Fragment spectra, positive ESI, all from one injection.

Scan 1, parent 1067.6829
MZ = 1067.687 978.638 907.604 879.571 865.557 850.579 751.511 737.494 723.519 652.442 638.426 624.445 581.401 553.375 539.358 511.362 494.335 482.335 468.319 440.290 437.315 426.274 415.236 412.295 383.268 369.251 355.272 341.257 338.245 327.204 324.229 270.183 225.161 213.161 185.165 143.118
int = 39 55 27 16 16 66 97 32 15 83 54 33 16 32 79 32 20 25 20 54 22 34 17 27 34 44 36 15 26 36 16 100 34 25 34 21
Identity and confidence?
Small ions: 143.118 C7H15N2O+. Eluted at 6.3 min.

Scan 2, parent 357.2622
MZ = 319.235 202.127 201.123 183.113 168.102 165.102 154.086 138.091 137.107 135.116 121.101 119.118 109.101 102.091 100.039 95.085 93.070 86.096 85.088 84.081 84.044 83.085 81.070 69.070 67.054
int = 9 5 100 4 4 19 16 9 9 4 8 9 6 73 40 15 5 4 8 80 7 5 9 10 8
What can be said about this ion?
Small ions: 165.102 C9H13N2O+, 154.086 C8H12NO2+, 138.091 C8H12NO+, 137.107 C8H13N2+, 121.101 C9H13+, 119.118 C5H15N2O+, 109.101 C8H13+, 100.039 C4H6NO2+, 95.085 C7H11+, 93.070 C7H9+, 84.081 C5H10N+, 84.044 C4H6NO+, 83.085 C6H11+, 81.070 C6H9+, 69.070 C5H9+, 67.054 C5H7+. Eluted at 6.3 min.

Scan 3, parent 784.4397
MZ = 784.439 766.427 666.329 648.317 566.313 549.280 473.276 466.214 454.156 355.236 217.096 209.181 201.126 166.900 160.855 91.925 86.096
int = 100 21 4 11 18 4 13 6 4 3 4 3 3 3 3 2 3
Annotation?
Losses from the precursor: H2O to 766.427. Small ions: 86.096 C5H12N+. Eluted at 6.3 min.

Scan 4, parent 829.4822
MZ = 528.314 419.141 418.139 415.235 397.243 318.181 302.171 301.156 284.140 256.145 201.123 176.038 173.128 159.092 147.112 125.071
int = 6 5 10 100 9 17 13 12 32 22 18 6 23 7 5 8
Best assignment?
Small ions: 173.128 C8H17N2O2+, 159.092 C10H11N2+, 125.071 C6H9N2O+. Eluted at 6.3 min.

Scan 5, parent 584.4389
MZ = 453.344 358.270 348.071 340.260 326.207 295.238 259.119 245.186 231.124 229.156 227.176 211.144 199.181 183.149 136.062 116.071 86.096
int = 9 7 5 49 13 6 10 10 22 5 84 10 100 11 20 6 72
ann = [C24H45N4O4+] [C18H36N3O4+] - [C18H34N3O3+] [C16H28N3O4+] [C17H31N2O2+] [C13H15N4O2+] [C12H25N2O3+] [C12H15N4O+] [C11H21N2O3+] [C12H23N2O2+] [C11H19N2O2+] [C11H23N2O+] [C10H19N2O+] [C5H6N5+] [C5H10NO2+] [C5H12N+]
Best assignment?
Tentatively CC(C)CC(N)C(=O)NC(CC(C)C)C(=O)NC(CC(C)C)C(=O)NC(CC(C)C)C(=O)NC(CC(C)C)C(=O)O or a related isomer (C30H57N5O6, [M+H]+). Eluted at 6.3 min.
Candidates for C30H57N5O6 [M+H]+, with the chance of each: CC(C)CC(N)C(=O)NC(CC(C)C)C(=O)NC(CC(C)C)C(=O)NC(CC(C)C)C(=O)NC(CC(C)C)C(=O)O (24%); other (76%)

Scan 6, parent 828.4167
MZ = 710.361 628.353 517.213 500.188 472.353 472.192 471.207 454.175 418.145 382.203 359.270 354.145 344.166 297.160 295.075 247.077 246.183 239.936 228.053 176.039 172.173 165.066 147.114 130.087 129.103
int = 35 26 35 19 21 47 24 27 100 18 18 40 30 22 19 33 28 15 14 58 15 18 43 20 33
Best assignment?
Small ions: 130.087 C6H12NO2+, 129.103 C6H13N2O+. Eluted at 6.3 min.

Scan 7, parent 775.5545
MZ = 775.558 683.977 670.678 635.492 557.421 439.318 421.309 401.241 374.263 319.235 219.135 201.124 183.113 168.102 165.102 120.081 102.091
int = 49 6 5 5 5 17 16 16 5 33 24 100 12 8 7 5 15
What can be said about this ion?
Small ions: 168.102 C9H14NO2+, 165.102 C9H13N2O+, 102.091 C5H12NO+. Eluted at 6.3 min.

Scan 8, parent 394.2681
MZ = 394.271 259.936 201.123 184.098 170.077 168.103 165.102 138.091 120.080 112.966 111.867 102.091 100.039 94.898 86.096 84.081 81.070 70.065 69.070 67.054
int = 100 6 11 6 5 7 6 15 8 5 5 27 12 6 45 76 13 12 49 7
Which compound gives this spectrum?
Small ions: 165.102 C9H13N2O+, 138.091 C8H12NO+, 120.080 C8H10N+, 102.091 C5H12NO+, 100.039 C4H6NO2+, 86.096 C5H12N+, 84.081 C5H10N+, 81.070 C6H9+, 70.065 C4H8N+, 69.070 C5H9+, 67.054 C5H7+. Eluted at 6.3 min.

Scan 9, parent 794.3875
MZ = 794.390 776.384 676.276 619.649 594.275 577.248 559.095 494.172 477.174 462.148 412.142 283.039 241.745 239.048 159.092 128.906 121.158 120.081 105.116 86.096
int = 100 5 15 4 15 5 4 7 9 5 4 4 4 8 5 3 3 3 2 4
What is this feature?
Small ions: 159.092 C10H11N2+, 120.081 C8H10N+, 86.096 C5H12N+. Eluted at 6.3 min.

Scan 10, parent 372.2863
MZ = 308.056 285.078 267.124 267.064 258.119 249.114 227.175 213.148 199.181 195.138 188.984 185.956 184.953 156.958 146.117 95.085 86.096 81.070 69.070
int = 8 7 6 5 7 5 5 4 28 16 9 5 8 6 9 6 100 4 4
ann = - - - - - - [C12H23N2O2+] [C12H21O3+] [C11H23N2O+] [C12H19O2+] - - - - [C7H16NO2+] [C7H11+] [C5H12N+] [C6H9+] [C5H9+]
What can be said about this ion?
Likely formula C19H37N3O4 ([M+H]+, ion C19H38N3O4+). Eluted at 6.3 min.

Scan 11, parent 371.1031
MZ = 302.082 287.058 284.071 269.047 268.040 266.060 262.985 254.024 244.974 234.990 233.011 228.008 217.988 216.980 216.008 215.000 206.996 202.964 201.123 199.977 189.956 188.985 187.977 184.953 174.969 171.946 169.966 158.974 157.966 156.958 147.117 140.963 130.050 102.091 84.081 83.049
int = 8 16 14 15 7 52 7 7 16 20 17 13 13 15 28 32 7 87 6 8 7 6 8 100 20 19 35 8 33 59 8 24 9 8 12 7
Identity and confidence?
Likely iron adduct ion: FeC15H25NO6+. Eluted at 6.3 min.

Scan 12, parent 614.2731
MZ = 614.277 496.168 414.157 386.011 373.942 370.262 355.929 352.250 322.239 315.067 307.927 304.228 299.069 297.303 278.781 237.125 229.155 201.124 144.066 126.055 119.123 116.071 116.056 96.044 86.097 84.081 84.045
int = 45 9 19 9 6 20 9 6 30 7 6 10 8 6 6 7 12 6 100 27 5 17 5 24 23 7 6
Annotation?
Small ions: 144.066 C6H10NO3+, 126.055 C6H8NO2+, 116.071 C5H10NO2+, 96.044 C5H6NO+, 86.097 C5H12N+, 84.081 C5H10N+, 84.045 C4H6NO+. Eluted at 6.3 min.

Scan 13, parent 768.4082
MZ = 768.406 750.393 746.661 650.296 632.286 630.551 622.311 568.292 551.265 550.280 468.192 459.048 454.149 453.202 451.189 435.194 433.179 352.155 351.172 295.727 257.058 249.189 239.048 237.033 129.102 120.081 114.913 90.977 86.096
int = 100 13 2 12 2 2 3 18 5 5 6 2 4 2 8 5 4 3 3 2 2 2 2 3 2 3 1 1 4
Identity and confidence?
Small ions: 120.081 C8H10N+, 86.096 C5H12N+. Eluted at 6.4 min.

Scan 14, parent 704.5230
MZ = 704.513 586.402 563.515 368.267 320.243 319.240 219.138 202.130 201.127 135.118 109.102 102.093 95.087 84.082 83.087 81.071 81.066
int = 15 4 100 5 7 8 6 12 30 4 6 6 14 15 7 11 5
ann = - - [C33H72O4P+] - [C16H34NO5+] [C17H36O3P+] [C14H19O2+] - [C14H17O+] - [C8H13+] - - - - - -
Which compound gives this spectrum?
Likely formula C38H71O8P ([M+NH4]+, ion C38H75NO8P+). Class: Glycerophospholipids. Eluted at 6.4 min.

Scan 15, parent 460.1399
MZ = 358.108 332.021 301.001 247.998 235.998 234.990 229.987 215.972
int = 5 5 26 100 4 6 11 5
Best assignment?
Candidate ion formulas, none certain: C18H26N3O9S+, score 0.28. Eluted at 6.4 min.

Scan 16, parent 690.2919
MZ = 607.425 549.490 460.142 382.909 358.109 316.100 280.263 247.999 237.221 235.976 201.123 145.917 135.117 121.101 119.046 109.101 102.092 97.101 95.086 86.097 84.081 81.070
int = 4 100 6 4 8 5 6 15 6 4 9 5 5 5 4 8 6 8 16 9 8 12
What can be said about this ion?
Small ions: 135.117 C10H15+, 109.101 C8H13+, 102.092 C5H12NO+, 97.101 C7H13+, 95.086 C7H11+, 86.097 C5H12N+, 84.081 C5H10N+, 81.070 C6H9+. Eluted at 6.4 min.

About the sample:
Species: Streptomyces coelicolor
Mass spectrometer: Orbitrap ID-X
Sample: method: Orbitrap ID-X LC-MS/MS; extract: butanol
Study: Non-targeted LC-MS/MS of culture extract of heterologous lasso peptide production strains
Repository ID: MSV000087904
